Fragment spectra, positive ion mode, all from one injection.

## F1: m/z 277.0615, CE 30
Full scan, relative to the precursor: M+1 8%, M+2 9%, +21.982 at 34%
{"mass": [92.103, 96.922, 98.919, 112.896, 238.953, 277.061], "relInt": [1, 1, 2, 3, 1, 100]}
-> Composition C8H18KN2O4S+; not identified further. Another ion of the same compound would help confirm this. Retention time: 0.2 min.

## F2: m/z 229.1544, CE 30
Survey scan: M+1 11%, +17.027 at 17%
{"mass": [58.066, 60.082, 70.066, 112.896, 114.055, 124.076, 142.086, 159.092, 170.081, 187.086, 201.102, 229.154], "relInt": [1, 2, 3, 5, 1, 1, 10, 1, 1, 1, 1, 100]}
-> Tentatively Tmap, CC(C(=O)N1CCCC1C(=O)[O-])[N+](C)(C)C (C11H21N2O3, [M]+). Likely class: Carboxylic acids and derivatives. Retention time: 0.2 min.
Fragment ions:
- 58.066 C3H8N+
- 60.082 C3H10N+
- 70.066 C4H8N+
- 114.055 C5H8NO2+
- 124.076 C7H10NO+
- 142.086 C7H12NO2+ (C4H9NO lost)
- 159.092 C10H11N2+ (CH10O3 lost)
- 170.081 C8H12NO3+ (C3H9N lost)
- 229.154 C11H21N2O3+ (precursor)
Structure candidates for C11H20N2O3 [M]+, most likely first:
- Tmap, CC(C(=O)N1CCCC1C(=O)[O-])[N+](C)(C)C, p=0.68
- other, p=0.32

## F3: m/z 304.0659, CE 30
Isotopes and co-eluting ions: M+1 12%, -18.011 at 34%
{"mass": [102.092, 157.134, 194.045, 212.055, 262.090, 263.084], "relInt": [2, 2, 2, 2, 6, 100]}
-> Composition C11H14NO9+; not identified further. A better scan would help confirm this. Much of the strong signal is not assigned to this ion. Retention time: 0.2 min.

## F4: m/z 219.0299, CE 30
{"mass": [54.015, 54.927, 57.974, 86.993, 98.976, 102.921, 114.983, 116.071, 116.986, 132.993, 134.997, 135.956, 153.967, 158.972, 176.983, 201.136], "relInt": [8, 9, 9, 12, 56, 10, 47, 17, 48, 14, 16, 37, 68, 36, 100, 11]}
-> Likely inorganic or metal-containing ion. The spectrum may be mixed. Retention time: 0.2 min.

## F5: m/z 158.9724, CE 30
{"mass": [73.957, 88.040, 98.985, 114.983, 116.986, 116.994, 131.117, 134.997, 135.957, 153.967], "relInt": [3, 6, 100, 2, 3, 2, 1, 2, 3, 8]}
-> Likely inorganic or metal-containing ion. The spectrum may be mixed. Retention time: 0.2 min.

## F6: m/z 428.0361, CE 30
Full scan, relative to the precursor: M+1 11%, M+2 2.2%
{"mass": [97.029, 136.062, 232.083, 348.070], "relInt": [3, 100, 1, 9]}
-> Tentatively Adenosine 5'-diphosphate, Nc1ncnc2c1ncn2C1OC(COP(=O)(O)OP(=O)(O)O)C(O)C1O (C10H15N5O10P2, [M+H]+). Likely class: Purine nucleotides. Retention time: 0.2 min.
Structure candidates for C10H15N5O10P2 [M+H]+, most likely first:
- Adenosine 5'-diphosphate, Nc1ncnc2c1ncn2C1OC(COP(=O)(O)OP(=O)(O)O)C(O)C1O, p=0.69
- Adenosine 3',5'-diphosphate, Nc1ncnc2c1ncn2C1OC(COP(=O)(O)O)C(OP(=O)(O)O)C1O, p=0.05
- other, p=0.26

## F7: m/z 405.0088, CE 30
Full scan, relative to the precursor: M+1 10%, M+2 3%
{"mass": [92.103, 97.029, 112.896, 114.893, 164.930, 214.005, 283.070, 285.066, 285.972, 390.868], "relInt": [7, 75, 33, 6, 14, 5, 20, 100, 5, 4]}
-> Composition C9H15N2O12P2+; not identified further. Much of the strong signal is not assigned to this ion. Retention time: 0.2 min.

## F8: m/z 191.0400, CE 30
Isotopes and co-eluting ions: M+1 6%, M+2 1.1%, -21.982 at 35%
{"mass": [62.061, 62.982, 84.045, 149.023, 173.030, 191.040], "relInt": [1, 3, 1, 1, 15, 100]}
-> Losses from the precursor: H2O to 173.030. Retention time: 0.2 min.

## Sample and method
Species: Homo sapiens
Mass spectrometer: Thermo Q Exactive Orbitrap
This injection: method: lipidomics, positive mode; material: cultured CD34+-derived reticulocytes; extract: MeOH:MeCN:H2O (5:3:2)
Title: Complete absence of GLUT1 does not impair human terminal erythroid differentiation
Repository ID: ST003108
